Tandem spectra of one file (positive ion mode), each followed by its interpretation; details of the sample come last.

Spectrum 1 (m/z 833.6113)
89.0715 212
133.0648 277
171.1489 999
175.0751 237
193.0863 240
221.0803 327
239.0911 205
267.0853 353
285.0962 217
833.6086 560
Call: Fragments with one fitting formula: 89.0715 C3H9N2O+. tR 5.3 min.

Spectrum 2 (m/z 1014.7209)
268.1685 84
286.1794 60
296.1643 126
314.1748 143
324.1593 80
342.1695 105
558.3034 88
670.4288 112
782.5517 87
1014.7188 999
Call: Unassigned. tR 5.4 min.

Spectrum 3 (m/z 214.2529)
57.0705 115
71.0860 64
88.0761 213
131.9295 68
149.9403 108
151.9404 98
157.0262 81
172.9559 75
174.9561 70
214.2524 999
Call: Ion formula probably C14H32N+. tR 5.6 min.

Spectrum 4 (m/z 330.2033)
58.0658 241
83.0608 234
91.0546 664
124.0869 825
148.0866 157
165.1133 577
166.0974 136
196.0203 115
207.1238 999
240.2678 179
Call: Fragments with one fitting formula: 166.0974 C8H12N3O+, 124.0869 C6H10N3+, 91.0546 C7H7+, 83.0608 C4H7N2+, 58.0658 C3H8N+. Often a marker: 91.0546 (benzyl or tropylium); isomers are possible. Candidate ion formulas, none certain: C16H32N3S2+ (54% of fragment height). tR 5.6 min.

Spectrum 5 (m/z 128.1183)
59.0610 124 C2H7N2+ (C4H7N lost)
70.0657 415 C4H8N+ (C2H6N2 lost)
72.0813 116 C4H10N+ (C2H4N2 lost)
82.0656 124 C5H8N+ (CH6N2 lost)
84.0448 999
84.0811 129 C5H10N+ (CH4N2 lost)
85.0764 143 C4H9N2+ (C2H5N lost)
110.0237 101
111.0918 532 C6H11N2+ (NH3 lost)
126.1025 118
Call: Composition C6H14N3+; not identified further. tR 5.3 min.

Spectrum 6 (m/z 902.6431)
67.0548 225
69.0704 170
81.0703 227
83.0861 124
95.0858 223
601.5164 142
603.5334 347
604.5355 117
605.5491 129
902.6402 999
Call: Fragments with one fitting formula: 95.0858 C7H11+, 83.0861 C6H11+, 81.0703 C6H9+, 69.0704 C5H9+, 67.0548 C5H7+. tR 5.5 min.

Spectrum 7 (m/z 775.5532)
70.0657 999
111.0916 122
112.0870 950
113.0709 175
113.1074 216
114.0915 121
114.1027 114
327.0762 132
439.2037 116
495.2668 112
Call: Fragments with one fitting formula: 114.0915 C6H12NO+, 113.1074 C6H13N2+, 113.0709 C5H9N2O+, 111.0916 C6H11N2+, 70.0657 C4H8N+. Often a marker: 70.0657 (proline immonium); isomers are possible. tR 5.3 min.

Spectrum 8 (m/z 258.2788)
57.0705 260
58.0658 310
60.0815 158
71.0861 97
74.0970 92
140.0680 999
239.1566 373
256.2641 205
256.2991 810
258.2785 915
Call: Ion formula probably C16H36NO+. tR 5.6 min.

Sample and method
MS platform: Q Exactive Plus
Method: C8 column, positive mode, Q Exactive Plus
Run type: blank
Project: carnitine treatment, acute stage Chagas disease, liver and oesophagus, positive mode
